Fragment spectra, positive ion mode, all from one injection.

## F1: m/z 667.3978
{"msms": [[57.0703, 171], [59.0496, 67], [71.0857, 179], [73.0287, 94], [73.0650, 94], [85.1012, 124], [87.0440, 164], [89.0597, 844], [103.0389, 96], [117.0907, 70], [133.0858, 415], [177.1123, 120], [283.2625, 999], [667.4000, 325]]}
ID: Low-mass fragments fit 89.0597 C4H9O2+, 87.0440 C4H7O2+, 85.1012 C6H13+, 71.0857 C5H11+, 57.0703 C4H9+. It comes off at 7.9 min.

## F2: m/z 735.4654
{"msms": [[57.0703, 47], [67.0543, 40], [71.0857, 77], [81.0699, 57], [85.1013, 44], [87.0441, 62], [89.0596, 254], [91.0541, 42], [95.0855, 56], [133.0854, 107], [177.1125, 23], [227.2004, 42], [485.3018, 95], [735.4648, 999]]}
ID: Tentative composition C36H72KO12+. Another ion of the same compound would help confirm this. It comes off at 7.9 min.

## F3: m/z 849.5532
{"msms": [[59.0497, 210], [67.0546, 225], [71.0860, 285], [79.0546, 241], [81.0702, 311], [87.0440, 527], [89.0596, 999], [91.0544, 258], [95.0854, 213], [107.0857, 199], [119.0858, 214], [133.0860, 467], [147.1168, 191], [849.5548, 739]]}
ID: [M+Na]+ of C42H82O15; a weak lead is CCCCCCCCCC(=O)OCCOCCOCCOCCOCCOCCOCCOCCOCCOCCOCCOCCOC(=O)CCCCCCC or something close to it. Another ion of the same compound would help confirm this. It comes off at 7.9 min.

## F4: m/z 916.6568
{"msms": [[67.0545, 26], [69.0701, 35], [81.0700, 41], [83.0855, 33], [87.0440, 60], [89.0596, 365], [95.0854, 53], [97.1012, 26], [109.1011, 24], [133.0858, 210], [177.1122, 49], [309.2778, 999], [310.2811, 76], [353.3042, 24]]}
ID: Likely CCCCCCCCC=CCCCCCCCC(=O)OCCOCCOCCOCCOCCOCCOCCOCCOCCOCCOCCOCCOCCOCCO or a close isomer (C46H90O16, [M+NH4]+). It comes off at 7.9 min.
Candidates for C46H90O16 [M+NH4]+, with the chance of each: 0.74 CCCCCCCCC=CCCCCCCCC(=O)OCCOCCOCCOCCOCCOCCOCCOCCOCCOCCOCCOCCOCCOCCO; 0.26 other

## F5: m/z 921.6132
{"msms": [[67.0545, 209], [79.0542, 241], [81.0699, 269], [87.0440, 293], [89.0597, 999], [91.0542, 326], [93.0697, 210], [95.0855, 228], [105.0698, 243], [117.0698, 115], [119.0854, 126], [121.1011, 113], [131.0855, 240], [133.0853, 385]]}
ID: [M+Na]+ of C46H90O16; a weak lead is CCCCCCCCC=CCCCCCCCC(=O)OCCOCCOCCOCCOCCOCCOCCOCCOCCOCCOCCOCCOCCOCCO or something close to it. Another ion of the same compound would help confirm this. It comes off at 8.0 min.

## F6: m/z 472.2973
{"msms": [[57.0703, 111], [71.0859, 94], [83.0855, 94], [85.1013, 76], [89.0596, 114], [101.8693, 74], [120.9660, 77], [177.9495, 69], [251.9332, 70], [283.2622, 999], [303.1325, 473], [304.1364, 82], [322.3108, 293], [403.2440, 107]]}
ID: Low-mass fragments fit 89.0596 C4H9O2+, 85.1013 C6H13+, 83.0855 C6H11+, 71.0859 C5H11+, 57.0703 C4H9+. It comes off at 8.0 min.

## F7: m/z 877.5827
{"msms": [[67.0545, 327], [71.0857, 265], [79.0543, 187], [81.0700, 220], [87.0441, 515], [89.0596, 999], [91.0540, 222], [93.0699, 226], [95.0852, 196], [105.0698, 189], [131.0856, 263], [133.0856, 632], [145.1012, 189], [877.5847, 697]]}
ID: Tentative composition C44H86NaO15+. Another ion of the same compound would help confirm this. It comes off at 8.0 min.

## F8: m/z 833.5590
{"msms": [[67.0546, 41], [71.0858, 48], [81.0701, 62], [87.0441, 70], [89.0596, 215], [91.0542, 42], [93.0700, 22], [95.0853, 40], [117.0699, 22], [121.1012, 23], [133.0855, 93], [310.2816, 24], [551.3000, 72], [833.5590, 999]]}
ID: Likely formula C42H82O14 ([M+Na]+, ion C42H82NaO14+). Another ion of the same compound would help confirm this. It comes off at 8.0 min.

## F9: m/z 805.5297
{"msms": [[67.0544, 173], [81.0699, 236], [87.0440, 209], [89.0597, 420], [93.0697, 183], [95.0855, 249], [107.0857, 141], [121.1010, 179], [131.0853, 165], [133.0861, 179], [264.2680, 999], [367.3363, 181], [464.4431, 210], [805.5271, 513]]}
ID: Likely formula C40H78O14 ([M+Na]+, ion C40H78NaO14+). Another ion of the same compound would help confirm this. It comes off at 8.0 min.

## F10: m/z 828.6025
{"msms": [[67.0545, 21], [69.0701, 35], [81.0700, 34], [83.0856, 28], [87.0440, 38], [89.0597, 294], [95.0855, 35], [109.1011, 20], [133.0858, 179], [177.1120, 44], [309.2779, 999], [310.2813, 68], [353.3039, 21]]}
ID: [M+NH4]+ of C42H82O14; a weak lead is CCCCCCCCC=CCCCCCCCC(=O)OCCOCCOCCOCCOCCOCCOCCOCCOCCOCCOCCOCCO or something close to it. It comes off at 8.0 min.
Candidates for C42H82O14 [M+NH4]+, with the chance of each: 0.69 CCCCCCCCC=CCCCCCCCC(=O)OCCOCCOCCOCCOCCOCCOCCOCCOCCOCCOCCOCCO; 0.31 other

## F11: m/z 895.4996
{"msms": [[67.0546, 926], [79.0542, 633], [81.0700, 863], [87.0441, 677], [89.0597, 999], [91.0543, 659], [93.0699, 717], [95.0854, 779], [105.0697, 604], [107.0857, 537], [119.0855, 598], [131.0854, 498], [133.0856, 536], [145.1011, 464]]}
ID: Low-mass fragments fit 95.0854 C7H11+, 93.0699 C7H9+, 89.0597 C4H9O2+, 81.0700 C6H9+, 67.0546 C5H7+. It comes off at 8.0 min.

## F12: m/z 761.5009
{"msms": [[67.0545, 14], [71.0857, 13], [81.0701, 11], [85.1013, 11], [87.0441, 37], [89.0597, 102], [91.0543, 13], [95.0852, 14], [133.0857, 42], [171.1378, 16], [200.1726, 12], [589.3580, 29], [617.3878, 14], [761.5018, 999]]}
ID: [M+Na]+ of C38H74O13; a weak lead is CCCCCCCCCCCC(=O)OCCOCCOCCOCCOCCOCCOCCOCCOCCOCCOC(=O)CCCCC or something close to it. Another ion of the same compound would help confirm this. It comes off at 8.0 min.

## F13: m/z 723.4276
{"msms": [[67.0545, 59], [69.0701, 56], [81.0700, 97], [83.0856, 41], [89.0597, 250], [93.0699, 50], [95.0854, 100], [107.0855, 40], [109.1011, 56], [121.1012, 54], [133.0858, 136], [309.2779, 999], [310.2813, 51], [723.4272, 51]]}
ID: Tentative composition C39H63O12+. This scan alone may not settle the call. It comes off at 8.0 min.

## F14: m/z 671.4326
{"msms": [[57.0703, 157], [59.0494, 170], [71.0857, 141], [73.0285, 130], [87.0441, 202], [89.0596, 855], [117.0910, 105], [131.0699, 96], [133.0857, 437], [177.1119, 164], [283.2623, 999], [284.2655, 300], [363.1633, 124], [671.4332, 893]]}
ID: Tentative composition C34H64NaO11+. It comes off at 8.0 min.
Candidates for C34H64O11 [M+Na]+, with the chance of each: 0.17 CCCCCCCCC=CCCCCCCCC(=O)OCCOCCOCCOCCOCCOCCOCCOCC(=O)O (in silico); 0.83 other

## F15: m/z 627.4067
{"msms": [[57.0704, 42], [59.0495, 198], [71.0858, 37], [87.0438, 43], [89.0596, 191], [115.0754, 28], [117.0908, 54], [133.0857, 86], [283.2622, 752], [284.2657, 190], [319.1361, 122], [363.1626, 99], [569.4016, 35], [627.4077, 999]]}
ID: Tentative composition C32H60NaO10+. It comes off at 8.1 min.
Candidates for C32H60O10 [M+Na]+, with the chance of each: 0.14 Tween 80, CCCCCCCCC=CCCCCCCCC(=O)OCCOCC(OCCO)C1OCC(OCCO)C1OCCO; 0.03 CCCCCCCCC=CCCCCCCCC(=O)OCCOCCOCCOCCOCCOCCOCC(=O)O (in silico); 0.83 other

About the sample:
Organism: Homo sapiens
Mass spectrometer: Q Exactive
Study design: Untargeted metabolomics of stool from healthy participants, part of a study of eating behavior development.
Clinical group: healthy
Extract: ethanol-water (9:1)
Method: C18 RP-UHPLC, Q Exactive, positive mode
Material: stool
Dataset: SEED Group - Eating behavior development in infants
